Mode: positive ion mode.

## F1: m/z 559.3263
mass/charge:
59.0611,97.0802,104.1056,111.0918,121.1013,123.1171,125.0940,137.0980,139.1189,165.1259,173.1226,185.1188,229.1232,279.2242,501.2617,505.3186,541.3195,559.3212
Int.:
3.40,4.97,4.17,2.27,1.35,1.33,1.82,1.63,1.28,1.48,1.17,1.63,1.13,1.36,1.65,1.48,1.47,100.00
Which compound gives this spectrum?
Small ions: 123.1171 C9H15+, 121.1013 C9H13+, 111.0918 C6H11N2+, 104.1056 C5H14NO+, 59.0611 C2H7N2+. Often a marker: 104.1056 (choline); isomers are possible. Retention time: 2374 s.

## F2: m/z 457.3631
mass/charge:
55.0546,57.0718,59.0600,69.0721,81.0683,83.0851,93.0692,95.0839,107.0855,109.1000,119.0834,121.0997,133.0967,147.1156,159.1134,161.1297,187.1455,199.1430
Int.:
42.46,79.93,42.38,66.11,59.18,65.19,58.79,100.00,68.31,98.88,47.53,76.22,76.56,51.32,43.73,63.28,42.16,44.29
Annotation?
Ion formula probably C30H49O3+. Much of the strong signal is not assigned to this ion. Retention time: 2609 s.

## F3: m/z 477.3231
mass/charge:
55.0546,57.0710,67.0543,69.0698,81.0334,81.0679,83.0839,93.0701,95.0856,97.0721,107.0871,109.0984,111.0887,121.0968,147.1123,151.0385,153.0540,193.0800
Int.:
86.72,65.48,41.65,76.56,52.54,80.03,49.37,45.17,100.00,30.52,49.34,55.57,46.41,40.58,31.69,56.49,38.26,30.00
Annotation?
Small ions: 95.0856 C7H11+, 93.0701 C7H9+, 83.0839 C6H11+, 69.0698 C5H9+, 67.0543 C5H7+, 55.0546 C4H7+. Retention time: 2409 s.

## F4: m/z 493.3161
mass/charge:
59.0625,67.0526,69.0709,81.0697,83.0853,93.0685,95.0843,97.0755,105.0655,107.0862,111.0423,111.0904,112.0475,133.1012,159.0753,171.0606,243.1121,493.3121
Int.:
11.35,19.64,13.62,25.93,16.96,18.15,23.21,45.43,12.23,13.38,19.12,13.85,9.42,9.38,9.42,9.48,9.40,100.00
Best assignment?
Small ions: 159.0753 C6H11N2O3+, 133.1012 C10H13+, 107.0862 C8H11+, 97.0755 C5H9N2+, 83.0853 C6H11+, 81.0697 C6H9+. Retention time: 2618 s.

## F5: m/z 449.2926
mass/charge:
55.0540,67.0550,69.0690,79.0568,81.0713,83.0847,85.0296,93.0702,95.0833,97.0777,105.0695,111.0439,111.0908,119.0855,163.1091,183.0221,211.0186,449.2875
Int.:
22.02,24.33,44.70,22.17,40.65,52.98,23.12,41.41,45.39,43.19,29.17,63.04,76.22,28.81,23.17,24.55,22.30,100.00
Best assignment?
Small ions: 119.0855 C9H11+, 111.0908 C6H11N2+, 105.0695 C8H9+, 93.0702 C7H9+, 83.0847 C6H11+, 69.0690 C5H9+, 67.0550 C5H7+, 55.0540 C4H7+. Retention time: 2595 s.

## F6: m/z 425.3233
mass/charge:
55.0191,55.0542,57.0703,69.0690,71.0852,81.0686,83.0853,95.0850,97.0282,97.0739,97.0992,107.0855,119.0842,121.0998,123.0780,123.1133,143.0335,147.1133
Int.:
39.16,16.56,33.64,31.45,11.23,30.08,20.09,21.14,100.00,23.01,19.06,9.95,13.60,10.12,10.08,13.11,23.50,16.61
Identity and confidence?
Ion formula probably C25H45O5+. Retention time: 2390 s.
Assigned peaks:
- 55.0542: C4H7+
- 57.0703: C4H9+
- 69.0690: C5H9+
- 71.0852: C5H11+
- 81.0686: C6H9+
- 83.0853: C6H11+
- 95.0850: C7H11+
- 97.0282: C5H5O2+
- 107.0855: C8H11+
- 119.0842: C9H11+
- 121.0998: C9H13+
- 143.0335: C6H7O4+

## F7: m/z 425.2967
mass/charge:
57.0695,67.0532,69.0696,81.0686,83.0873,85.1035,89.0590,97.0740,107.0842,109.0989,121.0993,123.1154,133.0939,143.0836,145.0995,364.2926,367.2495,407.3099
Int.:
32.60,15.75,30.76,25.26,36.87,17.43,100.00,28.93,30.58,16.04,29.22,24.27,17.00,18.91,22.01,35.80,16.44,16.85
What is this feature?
Small ions: 89.0590 C4H9O2+, 69.0696 C5H9+, 57.0695 C4H9+. Often a marker: 89.0590 (polyethylene glycol unit); isomers are possible. Retention time: 2443 s.

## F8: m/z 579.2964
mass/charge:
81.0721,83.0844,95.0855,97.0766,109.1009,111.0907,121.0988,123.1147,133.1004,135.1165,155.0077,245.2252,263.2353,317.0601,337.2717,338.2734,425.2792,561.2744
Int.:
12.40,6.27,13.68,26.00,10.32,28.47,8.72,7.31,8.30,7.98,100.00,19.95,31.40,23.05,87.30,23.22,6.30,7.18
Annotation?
Ion formula probably C27H48O11P+. Retention time: 2613 s.

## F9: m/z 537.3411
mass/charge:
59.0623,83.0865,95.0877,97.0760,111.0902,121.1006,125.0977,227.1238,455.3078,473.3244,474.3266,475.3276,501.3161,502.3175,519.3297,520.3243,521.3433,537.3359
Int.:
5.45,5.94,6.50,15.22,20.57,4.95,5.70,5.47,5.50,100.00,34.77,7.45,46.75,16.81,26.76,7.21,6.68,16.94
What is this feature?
Ion formula probably C30H49O8+. Retention time: 2498 s.
Assigned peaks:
- 121.1006: C9H13+
- 473.3244: C29H45O5+ (CH2O2 + H2O lost)
- 501.3161: C30H45O6+ (2 H2O lost)
- 519.3297: C30H47O7+ (H2O lost)
- 537.3359: precursor

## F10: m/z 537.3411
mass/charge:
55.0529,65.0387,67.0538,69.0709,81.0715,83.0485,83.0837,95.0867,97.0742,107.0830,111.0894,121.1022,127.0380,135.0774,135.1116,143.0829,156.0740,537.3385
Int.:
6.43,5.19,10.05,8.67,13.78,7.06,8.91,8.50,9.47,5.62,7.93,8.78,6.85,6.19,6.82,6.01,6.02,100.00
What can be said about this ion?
Ion formula probably C28H50NaO8+. This ion alone may not settle the call. Retention time: 2630 s.

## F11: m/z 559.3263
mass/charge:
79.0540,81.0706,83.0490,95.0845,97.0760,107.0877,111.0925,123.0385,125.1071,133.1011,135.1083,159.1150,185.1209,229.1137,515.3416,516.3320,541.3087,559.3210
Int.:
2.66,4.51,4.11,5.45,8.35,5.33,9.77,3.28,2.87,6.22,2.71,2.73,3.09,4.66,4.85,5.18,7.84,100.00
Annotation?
Small ions: 133.1011 C10H13+, 125.1071 C7H13N2+, 97.0760 C5H9N2+, 81.0706 C6H9+, 79.0540 C6H7+. Retention time: 2491 s.

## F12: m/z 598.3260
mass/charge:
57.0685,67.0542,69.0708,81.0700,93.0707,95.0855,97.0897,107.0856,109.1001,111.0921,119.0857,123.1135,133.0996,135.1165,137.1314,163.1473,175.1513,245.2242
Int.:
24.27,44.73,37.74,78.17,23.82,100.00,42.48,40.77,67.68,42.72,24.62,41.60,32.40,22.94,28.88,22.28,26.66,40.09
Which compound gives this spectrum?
A weak lead: SQMG 18:2, C27H48O11S, [M+NH4]+. This scan alone may not settle the call. Retention time: 2568 s.
Assigned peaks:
- 57.0685: C4H9+
- 67.0542: C5H7+
- 81.0700: C6H9+
- 95.0855: C7H11+
- 107.0856: C8H11+
- 109.1001: C8H13+
- 119.0857: C9H11+
- 133.0996: C10H13+
- 135.1165: C10H15+
- 137.1314: C10H17+
- 163.1473: C12H19+
- 175.1513: C10H23S+
- 245.2242: C18H29+

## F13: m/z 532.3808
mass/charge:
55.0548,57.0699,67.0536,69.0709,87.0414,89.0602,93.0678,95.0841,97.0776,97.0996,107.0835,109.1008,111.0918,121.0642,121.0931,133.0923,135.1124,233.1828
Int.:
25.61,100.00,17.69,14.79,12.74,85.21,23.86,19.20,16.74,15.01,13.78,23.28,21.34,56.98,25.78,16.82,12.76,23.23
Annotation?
Likely CC(C)(C)CC(C)(C)c1ccc(OCCOCCOCCOCCOCCOCCOCCO)cc1 (C28H50O8, [M+NH4]+). Class: Benzene and substituted derivatives. This scan alone may not settle the call. Retention time: 2634 s.
Candidates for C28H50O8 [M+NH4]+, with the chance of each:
- 0.74 CC(C)(C)CC(C)(C)c1ccc(OCCOCCOCCOCCOCCOCCOCCO)cc1
- 0.26 other
Assigned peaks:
- 55.0548: C4H7+
- 57.0699: C4H9+ (*C(C)(C)C)
- 67.0536: C5H7+
- 95.0841: C7H11+
- 97.0996: C7H13+
- 109.1008: C8H13+
- 121.0642: C8H9O+

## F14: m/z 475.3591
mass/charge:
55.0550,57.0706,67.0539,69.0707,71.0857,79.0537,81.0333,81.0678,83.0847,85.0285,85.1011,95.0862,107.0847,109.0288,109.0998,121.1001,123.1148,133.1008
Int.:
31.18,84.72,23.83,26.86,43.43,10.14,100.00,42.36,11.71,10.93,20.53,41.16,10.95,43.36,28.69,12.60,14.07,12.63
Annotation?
Small ions: 133.1008 C10H13+, 109.0288 C6H5O2+, 107.0847 C8H11+, 95.0862 C7H11+, 85.1011 C6H13+, 85.0285 C4H5O2+, 83.0847 C6H11+, 79.0537 C6H7+, 71.0857 C5H11+, 69.0707 C5H9+, 67.0539 C5H7+, 57.0706 C4H9+, 55.0550 C4H7+. Formula candidates: C26H51O7+ (score 0.41, explains 90%). Retention time: 2398 s.

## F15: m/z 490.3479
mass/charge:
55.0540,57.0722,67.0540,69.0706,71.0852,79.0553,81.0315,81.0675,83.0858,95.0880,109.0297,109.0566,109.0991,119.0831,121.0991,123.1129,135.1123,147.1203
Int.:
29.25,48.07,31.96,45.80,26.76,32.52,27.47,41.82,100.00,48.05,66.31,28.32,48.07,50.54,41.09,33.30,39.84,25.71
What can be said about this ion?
Small ions: 83.0858 C6H11+, 71.0852 C5H11+, 69.0706 C5H9+, 67.0540 C5H7+, 55.0540 C4H7+. Retention time: 2404 s.

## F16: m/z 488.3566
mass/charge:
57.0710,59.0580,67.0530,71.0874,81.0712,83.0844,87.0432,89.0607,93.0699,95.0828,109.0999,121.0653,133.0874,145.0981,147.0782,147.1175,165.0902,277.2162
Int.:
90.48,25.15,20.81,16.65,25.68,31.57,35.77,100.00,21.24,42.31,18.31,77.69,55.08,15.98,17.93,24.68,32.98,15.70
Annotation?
The ion is C26H50NO7+. This scan alone may not settle the call. Retention time: 2620 s.

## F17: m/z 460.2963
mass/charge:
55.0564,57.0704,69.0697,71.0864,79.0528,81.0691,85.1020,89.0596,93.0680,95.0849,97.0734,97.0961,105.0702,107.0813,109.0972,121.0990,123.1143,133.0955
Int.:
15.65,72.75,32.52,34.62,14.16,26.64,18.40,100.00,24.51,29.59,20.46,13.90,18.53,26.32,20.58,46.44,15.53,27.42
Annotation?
Small ions: 133.0955 C5H13N2O2+, 105.0702 C8H9+, 95.0849 C7H11+, 89.0596 C4H9O2+, 85.1020 C6H13+, 81.0691 C6H9+, 71.0864 C5H11+, 69.0697 C5H9+, 57.0704 C4H9+. Often a marker: 89.0596 (polyethylene glycol unit); isomers are possible. Retention time: 2419 s.

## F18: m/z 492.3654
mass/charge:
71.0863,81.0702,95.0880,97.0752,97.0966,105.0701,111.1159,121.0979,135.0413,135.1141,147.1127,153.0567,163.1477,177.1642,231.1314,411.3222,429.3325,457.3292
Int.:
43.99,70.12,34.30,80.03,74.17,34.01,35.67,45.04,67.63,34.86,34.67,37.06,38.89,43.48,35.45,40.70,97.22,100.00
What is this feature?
Ion formula probably C29H50NO5+. Retention time: 2462 s.
Assigned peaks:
- 71.0863: C5H11+
- 81.0702: C6H9+
- 105.0701: C8H9+
- 111.1159: C8H15+
- 153.0567: C11H7N+•
- 163.1477: C12H19+
- 177.1642: C13H21+
- 411.3222: C28H43O2+ (CH7NO3 lost)
- 429.3325: C28H45O3+ (CH5NO2 lost)
- 457.3292: C29H45O4+ (H2O + NH3 lost)

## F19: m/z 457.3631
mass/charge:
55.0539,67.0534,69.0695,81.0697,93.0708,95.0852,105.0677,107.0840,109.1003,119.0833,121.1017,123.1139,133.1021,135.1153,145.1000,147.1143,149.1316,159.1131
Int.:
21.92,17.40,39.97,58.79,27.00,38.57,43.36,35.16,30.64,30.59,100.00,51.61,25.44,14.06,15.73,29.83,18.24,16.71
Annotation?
Ion formula probably C30H49O3+. Class: Prenol lipids. Retention time: 2547 s.
Assigned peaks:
- 55.0539: C4H7+
- 67.0534: C5H7+
- 69.0695: C5H9+
- 81.0697: C6H9+
- 95.0852: C7H11+
- 107.0840: C8H11+
- 109.1003: C8H13+
- 121.1017: C9H13+
- 135.1153: C10H15+
- 145.1000: C11H13+
- 149.1316: C11H17+

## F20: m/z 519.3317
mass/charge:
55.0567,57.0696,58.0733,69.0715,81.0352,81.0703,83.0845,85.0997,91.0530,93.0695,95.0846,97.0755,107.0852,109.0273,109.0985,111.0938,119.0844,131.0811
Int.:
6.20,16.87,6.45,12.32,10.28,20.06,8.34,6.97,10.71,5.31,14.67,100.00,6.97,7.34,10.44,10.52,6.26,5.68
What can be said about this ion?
Small ions: 107.0852 C8H11+, 97.0755 C5H9N2+, 95.0846 C7H11+, 93.0695 C7H9+, 85.0997 C6H13+, 83.0845 C6H11+, 81.0703 C6H9+, 57.0696 C4H9+. Retention time: 2386 s.

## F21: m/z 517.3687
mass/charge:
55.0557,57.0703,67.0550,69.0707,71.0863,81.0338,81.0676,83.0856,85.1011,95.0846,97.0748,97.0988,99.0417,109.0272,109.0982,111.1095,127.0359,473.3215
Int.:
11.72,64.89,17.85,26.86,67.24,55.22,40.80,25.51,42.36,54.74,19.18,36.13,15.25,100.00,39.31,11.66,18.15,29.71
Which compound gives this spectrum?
Small ions: 95.0846 C7H11+, 85.1011 C6H13+, 83.0856 C6H11+, 81.0338 C5H5O+, 71.0863 C5H11+, 69.0707 C5H9+, 67.0550 C5H7+, 57.0703 C4H9+. Formula candidates: C26H54NaO8+ (score 0.15, explains 80%). Retention time: 2377 s.

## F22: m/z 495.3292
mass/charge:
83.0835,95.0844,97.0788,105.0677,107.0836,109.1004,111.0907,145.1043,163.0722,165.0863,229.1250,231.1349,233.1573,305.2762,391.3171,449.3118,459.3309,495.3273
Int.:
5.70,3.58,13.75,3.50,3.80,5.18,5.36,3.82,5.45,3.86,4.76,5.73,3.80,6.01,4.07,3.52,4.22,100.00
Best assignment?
Ion formula probably C28H47O7+. This scan alone may not settle the call. Retention time: 2527 s.

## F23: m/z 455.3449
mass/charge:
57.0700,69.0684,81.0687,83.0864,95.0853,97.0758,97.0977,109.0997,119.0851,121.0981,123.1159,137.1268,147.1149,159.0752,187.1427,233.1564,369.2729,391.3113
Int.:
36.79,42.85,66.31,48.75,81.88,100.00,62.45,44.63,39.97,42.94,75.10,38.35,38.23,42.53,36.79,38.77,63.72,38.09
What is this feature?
Small ions: 159.0752 C6H11N2O3+, 123.1159 C9H15+, 119.0851 C9H11+, 97.0758 C5H9N2+, 95.0853 C7H11+, 69.0684 C5H9+, 57.0700 C4H9+. Retention time: 2562 s.

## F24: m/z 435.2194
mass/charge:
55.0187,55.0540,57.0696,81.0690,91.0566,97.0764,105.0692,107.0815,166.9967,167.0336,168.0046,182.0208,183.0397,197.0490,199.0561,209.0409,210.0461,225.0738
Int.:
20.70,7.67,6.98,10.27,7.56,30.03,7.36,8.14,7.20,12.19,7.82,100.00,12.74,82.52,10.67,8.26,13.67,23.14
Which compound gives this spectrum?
Small ions: 105.0692 C8H9+, 97.0764 C5H9N2+, 81.0690 C6H9+, 57.0696 C4H9+, 55.0540 C4H7+, 55.0187 C3H3O+. Retention time: 2588 s.

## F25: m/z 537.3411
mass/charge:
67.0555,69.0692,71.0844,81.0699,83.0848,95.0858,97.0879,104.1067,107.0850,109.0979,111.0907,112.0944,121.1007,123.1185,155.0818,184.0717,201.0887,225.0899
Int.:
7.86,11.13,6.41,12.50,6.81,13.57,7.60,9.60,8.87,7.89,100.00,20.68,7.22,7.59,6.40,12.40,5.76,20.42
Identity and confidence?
Small ions: 121.1007 C9H13+, 111.0907 C6H11N2+, 107.0850 C8H11+, 104.1067 C5H14NO+, 95.0858 C7H11+, 83.0848 C6H11+, 81.0699 C6H9+, 71.0844 C5H11+, 69.0692 C5H9+. Retention time: 2385 s.

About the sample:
Organism: Sarcandra hainanensis
Instrument: 6520B Q-TOF LC/MS
Preparation in this study: Plant extract analysed by UPLC-MS/MS on an Agilent 6520B Q-TOF in positive mode, with separate acquisitions for precursor ranges 200-400, 400-600 and 600-1000.
Material: plant extract
Data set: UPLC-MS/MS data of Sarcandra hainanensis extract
